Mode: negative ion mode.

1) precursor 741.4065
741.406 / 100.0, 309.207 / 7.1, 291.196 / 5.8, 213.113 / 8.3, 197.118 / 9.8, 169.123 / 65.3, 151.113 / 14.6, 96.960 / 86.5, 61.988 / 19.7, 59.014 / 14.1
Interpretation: Best ion formula, uncertain: C38H61O14-. Energy setting: 27.5.

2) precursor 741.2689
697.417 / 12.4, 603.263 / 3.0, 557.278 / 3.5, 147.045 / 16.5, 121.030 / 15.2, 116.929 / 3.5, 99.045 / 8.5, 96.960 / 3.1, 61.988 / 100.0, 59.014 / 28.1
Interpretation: Low-mass fragments fit 99.045 C5H7O2-, 59.014 C2H3O2-. Energy setting: 27.5.

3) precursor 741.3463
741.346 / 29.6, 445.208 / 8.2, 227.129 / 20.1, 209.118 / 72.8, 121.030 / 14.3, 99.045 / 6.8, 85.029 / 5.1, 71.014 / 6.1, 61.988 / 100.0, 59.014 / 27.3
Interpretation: Low-mass fragments fit 99.045 C5H7O2-, 85.029 C4H5O2-, 71.014 C3H3O2-, 59.014 C2H3O2-. Energy setting: 27.5.

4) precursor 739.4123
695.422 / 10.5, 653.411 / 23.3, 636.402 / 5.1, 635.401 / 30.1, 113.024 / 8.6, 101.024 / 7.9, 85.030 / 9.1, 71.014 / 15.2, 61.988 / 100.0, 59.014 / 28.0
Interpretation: Best ion formula, uncertain: C35H63O16-. Energy setting: 27.5.

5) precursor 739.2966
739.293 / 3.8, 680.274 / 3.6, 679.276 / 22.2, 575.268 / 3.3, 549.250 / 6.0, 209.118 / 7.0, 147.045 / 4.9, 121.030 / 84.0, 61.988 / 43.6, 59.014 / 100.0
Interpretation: Best ion formula, uncertain: C39H47O14-. Energy setting: 27.5.
Peak assignments: 59.014 = C2H3O2-; 121.030 = C7H5O2-; 147.045 = C9H7O2-; 209.118 = C12H17O3-; 549.250 = C32H37O8-; 679.276 = C37H43O12-; 739.293 = precursor

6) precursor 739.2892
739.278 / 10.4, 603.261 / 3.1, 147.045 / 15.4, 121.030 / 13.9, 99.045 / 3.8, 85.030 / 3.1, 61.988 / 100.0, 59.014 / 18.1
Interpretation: Low-mass fragments fit 59.014 C2H3O2-. Tentative formulas, best first: C29H47N4O18- 0.19. Energy setting: 27.5.

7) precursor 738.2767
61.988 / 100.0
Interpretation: Best ion formula, uncertain: C38H44NO14-. Energy setting: 27.5.

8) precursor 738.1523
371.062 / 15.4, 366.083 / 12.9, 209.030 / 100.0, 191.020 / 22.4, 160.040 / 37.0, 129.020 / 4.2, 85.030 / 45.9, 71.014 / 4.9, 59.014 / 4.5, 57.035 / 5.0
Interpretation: Tentative formulas, best first: C31H32NO20- 0.89. If right, neutral C31H33NO20, [M-H]-. Under C31H32NO20-: fragment formulas: 371.062 C15H15O11-, 209.030 C6H9O8-, 191.020 C6H7O7-, 160.040 C9H6NO2-, 129.020 C5H5O4-, 85.030 C4H5O2-, 71.014 C3H3O2-, 59.014 C2H3O2-, 57.035 C3H5O-. Energy setting: 27.5.

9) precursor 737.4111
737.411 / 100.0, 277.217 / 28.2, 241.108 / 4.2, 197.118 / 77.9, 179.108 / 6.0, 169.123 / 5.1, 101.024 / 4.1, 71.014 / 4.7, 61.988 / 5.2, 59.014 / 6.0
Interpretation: C39H61O13-; most likely C39H62O13 as [M-H]-. No structure assigned. Energy setting: 27.5.
Peak assignments: 59.014 = C2H3O2-; 71.014 = C3H3O2-; 101.024 = C4H5O3-; 169.123 = C10H17O2-; 179.108 = C11H15O2-; 197.118 = C11H17O3-; 241.108 = C12H17O5-; 737.411 = precursor

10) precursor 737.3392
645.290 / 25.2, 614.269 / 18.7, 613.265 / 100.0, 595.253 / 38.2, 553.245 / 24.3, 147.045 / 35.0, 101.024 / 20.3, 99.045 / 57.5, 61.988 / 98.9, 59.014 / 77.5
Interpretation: Low-mass fragments fit 101.024 C4H5O3-, 99.045 C5H7O2-, 59.014 C2H3O2-. Energy setting: 27.5.

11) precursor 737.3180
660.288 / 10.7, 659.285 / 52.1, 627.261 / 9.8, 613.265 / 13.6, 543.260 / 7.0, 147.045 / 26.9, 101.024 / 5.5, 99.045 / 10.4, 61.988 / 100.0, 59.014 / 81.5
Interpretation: Low-mass fragments fit 101.024 C4H5O3-, 99.045 C5H7O2-, 59.014 C2H3O2-. Energy setting: 27.5.

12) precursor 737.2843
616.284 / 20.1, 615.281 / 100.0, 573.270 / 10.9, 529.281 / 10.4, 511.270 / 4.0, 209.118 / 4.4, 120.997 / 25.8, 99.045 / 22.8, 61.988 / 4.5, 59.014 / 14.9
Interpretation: Low-mass fragments fit 99.045 C5H7O2-, 59.014 C2H3O2-. Energy setting: 27.5.

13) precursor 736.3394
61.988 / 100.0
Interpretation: Tentative formulas, best first: C46H46N3O6- 0.23. Energy setting: 27.5.

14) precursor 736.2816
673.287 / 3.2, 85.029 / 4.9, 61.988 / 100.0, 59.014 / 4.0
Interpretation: Tentative formulas, best first: C35H46NO16- 0.57. Under C35H46NO16-: main product ions: 85.029 C4H5O2-, 59.014 C2H3O2-. Energy setting: 27.5.

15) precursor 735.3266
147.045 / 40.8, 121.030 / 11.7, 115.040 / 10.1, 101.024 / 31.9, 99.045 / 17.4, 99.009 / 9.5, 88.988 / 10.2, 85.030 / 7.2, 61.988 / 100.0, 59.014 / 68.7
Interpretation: Low-mass fragments fit 115.040 C5H7O3-, 101.024 C4H5O3-, 99.045 C5H7O2-, 99.009 C4H3O3-, 85.030 C4H5O2-, 59.014 C2H3O2-. Energy setting: 27.5.

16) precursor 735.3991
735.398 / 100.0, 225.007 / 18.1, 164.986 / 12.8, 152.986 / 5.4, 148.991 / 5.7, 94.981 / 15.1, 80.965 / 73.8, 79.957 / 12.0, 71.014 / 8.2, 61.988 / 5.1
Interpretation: C36H63O13S-; most likely C36H64O13S as [M-H]-. No structure assigned. Class: Glycerolipids. Energy setting: 27.5.
Peak assignments: 71.014 = C3H3O2-; 80.965 = HO3S-; 94.981 = CH3O3S-; 148.991 = C4H5O4S-; 152.986 = C3H5O5S-; 164.986 = C4H5O5S-; 225.007 = C6H9O7S-; 735.398 = precursor

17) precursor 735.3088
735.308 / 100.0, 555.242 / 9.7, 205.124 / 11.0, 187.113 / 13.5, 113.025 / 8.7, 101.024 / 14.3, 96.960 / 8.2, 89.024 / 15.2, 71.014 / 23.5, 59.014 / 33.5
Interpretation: Low-mass fragments fit 113.025 C5H5O3-, 101.024 C4H5O3-, 89.024 C3H5O3-, 71.014 C3H3O2-, 59.014 C2H3O2-. Energy setting: 27.5.

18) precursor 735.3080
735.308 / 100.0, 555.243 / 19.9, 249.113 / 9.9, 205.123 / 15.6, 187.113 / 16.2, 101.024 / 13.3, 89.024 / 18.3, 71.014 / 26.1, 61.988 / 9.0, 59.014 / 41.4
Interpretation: Low-mass fragments fit 101.024 C4H5O3-, 89.024 C3H5O3-, 71.014 C3H3O2-, 59.014 C2H3O2-. Energy setting: 27.5.

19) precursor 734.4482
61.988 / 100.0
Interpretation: Best ion formula, uncertain: C40H64NO11-. Energy setting: 27.5.

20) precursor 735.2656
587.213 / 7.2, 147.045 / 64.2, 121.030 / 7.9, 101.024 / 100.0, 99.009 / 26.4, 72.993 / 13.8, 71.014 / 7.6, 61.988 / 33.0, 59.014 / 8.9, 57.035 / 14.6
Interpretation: Low-mass fragments fit 101.024 C4H5O3-, 99.009 C4H3O3-, 72.993 C2HO3-, 71.014 C3H3O2-, 59.014 C2H3O2-, 57.035 C3H5O-. Energy setting: 27.5.

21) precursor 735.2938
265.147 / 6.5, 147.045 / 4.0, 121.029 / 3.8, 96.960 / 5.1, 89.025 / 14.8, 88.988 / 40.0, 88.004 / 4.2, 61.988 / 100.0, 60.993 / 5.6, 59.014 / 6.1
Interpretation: Best ion formula, uncertain: C43H39N6O6-. Energy setting: 27.5.
Peak assignments: 59.014 = C2H3O2-; 60.993 = CHO3-; 88.004 = C2H2NO3-; 88.988 = C2HO4-; 89.025 = C3H5O3-; 147.045 = C9H7O2-; 265.147 = C16H17N4-

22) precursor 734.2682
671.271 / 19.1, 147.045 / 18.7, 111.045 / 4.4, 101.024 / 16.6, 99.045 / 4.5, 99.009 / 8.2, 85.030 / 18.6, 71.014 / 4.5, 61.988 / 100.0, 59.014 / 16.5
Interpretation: Low-mass fragments fit 101.024 C4H5O3-, 99.009 C4H3O3-, 85.030 C4H5O2-, 59.014 C2H3O2-. Tentative formulas, best first: C35H44NO16- 0.46. Energy setting: 27.5.

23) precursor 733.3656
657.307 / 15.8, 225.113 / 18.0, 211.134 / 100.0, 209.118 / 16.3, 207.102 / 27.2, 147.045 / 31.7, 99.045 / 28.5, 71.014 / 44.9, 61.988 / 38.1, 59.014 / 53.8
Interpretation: Low-mass fragments fit 99.045 C5H7O2-, 71.014 C3H3O2-, 59.014 C2H3O2-. Energy setting: 27.5.

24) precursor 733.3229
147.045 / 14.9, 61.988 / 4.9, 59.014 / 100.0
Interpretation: Best ion formula, uncertain: C41H49O12-. Energy setting: 27.5.
Peak assignments: 59.014 = C2H3O2-; 147.045 = C9H7O2-

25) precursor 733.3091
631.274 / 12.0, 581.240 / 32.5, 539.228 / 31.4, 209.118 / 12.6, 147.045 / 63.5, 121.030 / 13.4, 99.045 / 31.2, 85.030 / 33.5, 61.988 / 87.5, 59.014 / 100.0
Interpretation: Low-mass fragments fit 99.045 C5H7O2-, 85.030 C4H5O2-, 59.014 C2H3O2-. Tentative formulas, best first: C38H45N4O11- 0.09. Energy setting: 27.5.

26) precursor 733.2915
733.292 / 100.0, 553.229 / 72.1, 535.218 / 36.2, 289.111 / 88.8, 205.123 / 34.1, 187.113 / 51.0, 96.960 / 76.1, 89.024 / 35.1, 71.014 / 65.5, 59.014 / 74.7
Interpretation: C33H49O18-; most likely C33H50O18 as [M-H]-. No structure assigned. Energy setting: 27.5.
Peak assignments: 59.014 = C2H3O2-; 71.014 = C3H3O2-; 89.024 = C3H5O3-; 187.113 = C13H15O-; 205.123 = C13H17O2-; 553.229 = C27H37O12-; 733.292 = precursor

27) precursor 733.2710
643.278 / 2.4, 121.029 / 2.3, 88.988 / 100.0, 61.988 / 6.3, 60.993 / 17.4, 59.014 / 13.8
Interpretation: Best ion formula, uncertain: C36H45O16-. Energy setting: 27.5.
Peak assignments: 59.014 = C2H3O2-; 60.993 = CHO3-; 88.988 = C2HO4-

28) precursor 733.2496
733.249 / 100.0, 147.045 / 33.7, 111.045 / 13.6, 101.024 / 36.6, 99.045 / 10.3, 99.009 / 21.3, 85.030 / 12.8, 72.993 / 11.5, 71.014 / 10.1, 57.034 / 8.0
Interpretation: Tentative formulas, best first: C39H41O14- 0.66. Under C39H41O14-: main product ions: 147.045 C9H7O2-, 111.045 C6H7O2-, 101.024 C4H5O3-, 99.045 C5H7O2-, 99.009 C4H3O3-, 85.030 C4H5O2-, 72.993 C2HO3-, 71.014 C3H3O2-, 57.034 C3H5O-. Energy setting: 27.5.

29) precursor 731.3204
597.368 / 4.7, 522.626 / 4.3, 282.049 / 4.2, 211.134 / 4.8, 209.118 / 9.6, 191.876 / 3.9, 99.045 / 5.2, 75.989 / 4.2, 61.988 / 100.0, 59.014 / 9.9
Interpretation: Low-mass fragments fit 99.045 C5H7O2-, 59.014 C2H3O2-. Energy setting: 27.5.

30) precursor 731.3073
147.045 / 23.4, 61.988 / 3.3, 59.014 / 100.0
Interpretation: C41H47O12-; most likely C40H46O10 as [M+HCOO]-. No structure assigned. Energy setting: 27.5.
Peak assignments: 59.014 = C2H3O2-; 147.045 = C9H7O2-
Ranked candidates for C40H46O10 [M+HCOO]-: 42% C=C1C(OC(=O)C=Cc2ccccc2)CC(OC(C)=O)C2(C)C1CC1(C(C)(C)O)CC(O)C(C)=C1C(OC(=O)c1ccccc1)C2OC(C)=O; 58% none of these

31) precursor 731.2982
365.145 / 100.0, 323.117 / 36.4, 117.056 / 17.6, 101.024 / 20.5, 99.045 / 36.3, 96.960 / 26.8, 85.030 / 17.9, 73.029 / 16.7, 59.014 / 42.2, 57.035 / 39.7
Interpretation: The ion is C30H51O20-. Energy setting: 27.5.
Peak assignments: 57.035 = C3H5O-; 59.014 = C2H3O2-; 73.029 = C3H5O2-; 85.030 = C4H5O2-; 99.045 = C5H7O2-; 101.024 = C4H5O3-; 117.056 = C5H9O3-

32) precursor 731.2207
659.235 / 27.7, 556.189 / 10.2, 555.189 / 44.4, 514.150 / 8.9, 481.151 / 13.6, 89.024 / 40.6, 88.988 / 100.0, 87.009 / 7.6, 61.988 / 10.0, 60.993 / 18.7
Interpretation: Losses from the precursor: C6H8O6 to 555.189. Low-mass fragments fit 89.024 C3H5O3-, 87.009 C3H3O3-. Energy setting: 27.5.

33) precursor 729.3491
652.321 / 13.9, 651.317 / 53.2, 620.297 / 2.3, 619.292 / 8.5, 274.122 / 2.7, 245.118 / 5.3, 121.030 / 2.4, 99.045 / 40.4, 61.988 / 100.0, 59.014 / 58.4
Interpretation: Best ion formula, uncertain: C39H53O13-. Energy setting: 27.5.

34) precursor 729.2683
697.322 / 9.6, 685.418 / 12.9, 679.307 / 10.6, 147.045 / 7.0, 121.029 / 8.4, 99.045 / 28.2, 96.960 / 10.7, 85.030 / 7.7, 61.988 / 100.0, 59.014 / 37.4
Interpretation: Low-mass fragments fit 121.029 C7H5O2-, 99.045 C5H7O2-, 85.030 C4H5O2-, 59.014 C2H3O2-. Energy setting: 27.5.

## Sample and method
Organism listed for the study: Melia azedarach
Acquired on: Q Exactive
Data set: Reference metabolome of Melia azedarach, several tissues, redundant spectra removed
